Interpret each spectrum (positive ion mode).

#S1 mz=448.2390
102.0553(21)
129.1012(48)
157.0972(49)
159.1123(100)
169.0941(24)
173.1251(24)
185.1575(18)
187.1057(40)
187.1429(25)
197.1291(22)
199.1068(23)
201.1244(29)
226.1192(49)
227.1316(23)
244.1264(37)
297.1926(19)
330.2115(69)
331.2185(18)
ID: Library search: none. No confident formula. Small ions: 102.0553 C4H8NO2+. tR 46 s.

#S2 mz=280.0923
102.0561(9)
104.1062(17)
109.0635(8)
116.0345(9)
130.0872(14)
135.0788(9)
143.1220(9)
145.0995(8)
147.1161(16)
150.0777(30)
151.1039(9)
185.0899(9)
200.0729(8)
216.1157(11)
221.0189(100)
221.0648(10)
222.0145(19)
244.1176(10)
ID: Tentatively Glycero-3-phosphocholine, C[N+](C)(C)CCOP(=O)([O-])OCC(O)CO (C8H20NO6P, [M+Na]+). This scan alone may not settle the call. tR 19 s.
Ranked candidates for C8H20NO6P [M+Na]+: 53% Glycero-3-phosphocholine, C[N+](C)(C)CCOP(=O)([O-])OCC(O)CO; 8% beta-glycerylphosphocholine, C[N+](C)(C)CCOP(=O)([O-])OC(CO)CO; 39% other
Assigned peaks: 222.0145: C4H10NNaO6P+ loss of C4H10; 221.0189: C5H11NaO6P+ loss of C3H9N; 130.0872: C6H12NO2+; 116.0345: C4H6NO3+; 104.1062: C5H14NO+; 102.0561: C4H8NO2+

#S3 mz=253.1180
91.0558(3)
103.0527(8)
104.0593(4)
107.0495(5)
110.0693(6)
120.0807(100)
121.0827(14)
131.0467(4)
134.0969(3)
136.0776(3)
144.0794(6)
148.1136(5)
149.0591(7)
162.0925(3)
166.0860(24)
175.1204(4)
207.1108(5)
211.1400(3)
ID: [M+H]+ of C12H16N2O4; a weak lead is Ser-phe, NC(CO)C(=O)NC(Cc1ccccc1)C(=O)O or something close to it. Class: Carboxylic acids and derivatives. tR 49 s.
Ranked candidates for C12H16N2O4 [M+H]+: 65% Ser-phe, NC(CO)C(=O)NC(Cc1ccccc1)C(=O)O; 35% other
Assigned peaks: 207.1108: C11H15N2O2+ loss of CH2O2; 166.0860: C9H12NO2+ loss of C3H5NO2; 149.0591: C9H9O2+; 144.0794: C10H10N+; 107.0495: C7H7O+; 103.0527: C8H7+

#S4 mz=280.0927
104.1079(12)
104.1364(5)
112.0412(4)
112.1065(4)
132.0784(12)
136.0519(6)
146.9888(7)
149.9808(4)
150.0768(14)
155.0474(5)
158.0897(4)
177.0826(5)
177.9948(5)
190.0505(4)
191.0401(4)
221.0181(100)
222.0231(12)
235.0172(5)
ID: [M+Na]+ of C8H20NO6P, probably Glycero-3-phosphocholine, C[N+](C)(C)CCOP(=O)([O-])OCC(O)CO. Class: Glycerophospholipids. This scan alone may not settle the call. tR 16 s.
Ranked candidates for C8H20NO6P [M+Na]+: 77% Glycero-3-phosphocholine, C[N+](C)(C)CCOP(=O)([O-])OCC(O)CO; 4% beta-glycerylphosphocholine, C[N+](C)(C)CCOP(=O)([O-])OC(CO)CO; 19% other
Assigned peaks: 221.0181: C5H11NaO6P+ (piece *CCOP(=O)([O-])OCC(O)CO); 155.0474: C4H12O4P+; 104.1079: C5H14NO+ choline

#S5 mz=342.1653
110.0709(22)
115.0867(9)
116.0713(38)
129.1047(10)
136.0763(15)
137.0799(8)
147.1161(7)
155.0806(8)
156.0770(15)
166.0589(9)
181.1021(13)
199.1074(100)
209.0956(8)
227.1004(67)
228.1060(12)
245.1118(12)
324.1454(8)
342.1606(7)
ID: Likely formula C15H23N3O6 ([M+H]+, ion C15H24N3O6+). This scan alone may not settle the call. tR 28 s.
Ranked candidates for C15H23N3O6 [M+H]+: 16% Pro-Glu-Pro, O=C(O)CCC(NC(=O)C1CCCN1)C(=O)N1CCCC1C(=O)O; 84% other
Assigned peaks: 245.1118: C10H17N2O5+ loss of C5H7NO; 227.1004: C10H15N2O4+; 199.1074: C9H15N2O3+; 181.1021: C14H13+; 156.0770: C6H10N3O2+; 155.0806: C7H11N2O2+; 147.1161: C11H15+; 137.0799: C5H13O4+; 136.0763: C8H10NO+; 116.0713: C5H10NO2+; 115.0867: C5H11N2O+; 110.0709: C5H8N3+

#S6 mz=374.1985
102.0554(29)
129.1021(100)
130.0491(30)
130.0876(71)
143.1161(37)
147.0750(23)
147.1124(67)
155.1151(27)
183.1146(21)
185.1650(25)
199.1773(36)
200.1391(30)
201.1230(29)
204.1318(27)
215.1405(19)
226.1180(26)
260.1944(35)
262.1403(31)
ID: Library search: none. No confident formula. Small ions: 147.0750 C5H11N2O3+, 102.0554 C4H8NO2+. tR 27 s.

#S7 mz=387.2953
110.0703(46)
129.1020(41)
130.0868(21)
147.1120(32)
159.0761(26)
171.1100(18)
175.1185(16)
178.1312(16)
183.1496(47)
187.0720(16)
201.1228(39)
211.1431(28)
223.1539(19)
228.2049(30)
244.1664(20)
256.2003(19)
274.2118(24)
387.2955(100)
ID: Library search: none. Tentative formulas, best first: C19H39N4O4+ (score 0.18, explains 92%). tR 50 s.

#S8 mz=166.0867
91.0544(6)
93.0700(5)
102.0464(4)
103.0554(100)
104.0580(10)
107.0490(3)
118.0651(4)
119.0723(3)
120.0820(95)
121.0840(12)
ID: Ion formula C9H12NO2+; adduct and structure open. tR 31 s.

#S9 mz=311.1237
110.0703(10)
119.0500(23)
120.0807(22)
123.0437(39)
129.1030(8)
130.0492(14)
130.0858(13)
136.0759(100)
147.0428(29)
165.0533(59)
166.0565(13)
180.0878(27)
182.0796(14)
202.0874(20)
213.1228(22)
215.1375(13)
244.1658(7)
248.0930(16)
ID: [M+H]+ of C14H18N2O6, probably Glutamyltyrosine, NC(CCC(=O)NC(Cc1ccc(O)cc1)C(=O)O)C(=O)O. Class: Carboxylic acids and derivatives. tR 36 s.
Ranked candidates for C14H18N2O6 [M+H]+: 89% Glutamyltyrosine, NC(CCC(=O)NC(Cc1ccc(O)cc1)C(=O)O)C(=O)O; 11% other
Assigned peaks: 248.0930: C13H14NO4+ loss of CH5NO2; 213.1228: C10H17N2O3+ loss of C4H2O3; 202.0874: C12H12NO2+; 182.0796: C9H12NO3+ (piece *NC(Cc1ccc(O)cc1)C(=O)O); 180.0878: C6H14NO5+; 165.0533: C9H9O3+ (piece *C(Cc1ccc(O)cc1)C(=O)O); 147.0428: C9H7O2+; 136.0759: C8H10NO+ tyrosine immonium; 130.0858: C6H12NO2+; 130.0492: C5H8NO3+ (piece *C(=O)CCC(N)C(=O)O); 123.0437: C7H7O2+; 119.0500: C8H7O+

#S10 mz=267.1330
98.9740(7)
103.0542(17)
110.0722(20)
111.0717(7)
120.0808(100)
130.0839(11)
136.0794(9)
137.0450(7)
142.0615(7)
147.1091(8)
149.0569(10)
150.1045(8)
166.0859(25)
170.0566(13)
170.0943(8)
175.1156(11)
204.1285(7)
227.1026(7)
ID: Best ion formula, uncertain: C13H19N2O4+. Class: Carboxylic acids and derivatives. tR 58 s.
Assigned peaks: 227.1026: C10H15N2O4+ loss of C3H4; 166.0859: C9H12NO2+; 103.0542: C8H7+

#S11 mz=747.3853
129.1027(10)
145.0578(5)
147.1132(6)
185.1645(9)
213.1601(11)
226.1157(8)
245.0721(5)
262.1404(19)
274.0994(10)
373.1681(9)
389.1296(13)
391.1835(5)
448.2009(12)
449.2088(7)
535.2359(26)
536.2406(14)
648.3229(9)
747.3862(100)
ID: [M+H]+ of C31H54N8O13; a weak lead is CC(C)CC(NC(=O)C(N)C(C)C)C(=O)NC(CO)C(=O)NCC(=O)NC(CCC(=O)O)C(=O)NC(CC(=O)O)C(=O)NC(CCCCN)C(=O)O or something close to it. tR 27 s.
Ranked candidates for C31H54N8O13 [M+H]+: 39% CC(C)CC(NC(=O)C(N)C(C)C)C(=O)NC(CO)C(=O)NCC(=O)NC(CCC(=O)O)C(=O)NC(CC(=O)O)C(=O)NC(CCCCN)C(=O)O; 8% CCC(C)C(NC(=O)C(N)C(C)C)C(=O)NC(CO)C(=O)NCC(=O)NC(CCC(=O)O)C(=O)NC(CC(=O)O)C(=O)NC(CCCCN)C(=O)O (in silico); 4% CC(C)CC(NC(=O)C(N)C(C)C)C(=O)NC(CO)C(=O)NC(C)C(=O)NC(CC(=O)O)C(=O)NC(CC(=O)O)C(=O)NC(CCCCN)C(=O)O; 49% other
Assigned peaks: 747.3862: precursor; 648.3229: C26H46N7O12+ loss of C5H9NO; 536.2406: C22H38N3O12+; 213.1601: C11H21N2O2+; 185.1645: C10H21N2O+; 147.1132: C6H15N2O2+

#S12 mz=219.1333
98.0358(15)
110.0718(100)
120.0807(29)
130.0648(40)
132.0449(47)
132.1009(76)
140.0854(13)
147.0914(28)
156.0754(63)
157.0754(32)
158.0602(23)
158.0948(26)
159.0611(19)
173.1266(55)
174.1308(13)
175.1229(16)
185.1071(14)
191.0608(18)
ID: Best ion formula, uncertain: C9H19N2O4+. Class: Carboxylic acids and derivatives. tR 36 s.
Assigned peaks: 173.1266: C8H17N2O2+ loss of CH2O2; 147.0914: C9H11N2+ loss of H8O4; 132.1009: C6H14NO2+ loss of C3H5NO2; 130.0648: C9H8N+ loss of H11NO4

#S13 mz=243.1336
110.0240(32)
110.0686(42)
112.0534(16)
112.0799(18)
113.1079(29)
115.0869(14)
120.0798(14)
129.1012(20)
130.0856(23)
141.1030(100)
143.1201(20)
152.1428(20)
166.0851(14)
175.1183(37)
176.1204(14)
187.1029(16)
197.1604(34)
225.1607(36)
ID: Best ion formula, uncertain: C11H19N2O4+. This scan alone may not settle the call. tR 37 s.
Assigned peaks: 166.0851: C9H12NO2+ loss of C2H7NO2; 152.1428: C10H18N+ loss of CHNO4; 141.1030: C7H13N2O+; 130.0856: C6H12NO2+; 115.0869: C5H11N2O+; 113.1079: C6H13N2+; 110.0240: C5H4NO2+

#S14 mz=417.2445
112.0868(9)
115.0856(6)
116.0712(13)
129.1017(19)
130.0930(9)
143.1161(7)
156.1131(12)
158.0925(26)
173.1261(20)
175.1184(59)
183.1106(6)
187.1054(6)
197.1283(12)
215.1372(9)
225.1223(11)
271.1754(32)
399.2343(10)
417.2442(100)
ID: Likely formula C17H32N6O6 ([M+H]+, ion C17H33N6O6+). Class: Polypeptides. tR 44 s.
Assigned peaks: 417.2442: precursor; 399.2343: C17H31N6O5+ loss of H2O; 271.1754: C12H23N4O3+; 225.1223: C11H17N2O3+; 197.1283: C10H17N2O2+; 175.1184: C6H15N4O2+; 158.0925: C6H12N3O2+; 156.1131: C7H14N3O+; 116.0712: C5H10NO2+; 115.0856: C5H11N2O+; 112.0868: C5H10N3+

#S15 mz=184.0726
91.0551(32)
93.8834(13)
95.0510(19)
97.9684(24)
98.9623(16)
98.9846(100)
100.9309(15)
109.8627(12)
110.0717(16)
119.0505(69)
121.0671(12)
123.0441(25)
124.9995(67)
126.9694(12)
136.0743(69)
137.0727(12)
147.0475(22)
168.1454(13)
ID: Best ion formula, uncertain: C5H15NO4P+. Possibly formed in the source. tR 47 s.

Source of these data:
Source: Mus musculus
Acquired on: maXis
Preparation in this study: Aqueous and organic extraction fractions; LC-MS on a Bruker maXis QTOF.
Study design: Control mouse dataset with aqueous (A) and organic (B) extraction fractions of numbered samples, plus chow, stool, control and QC samples. Runs are triplicate injections of each sample.
Extract: aqueous
Study: Mouse dataset
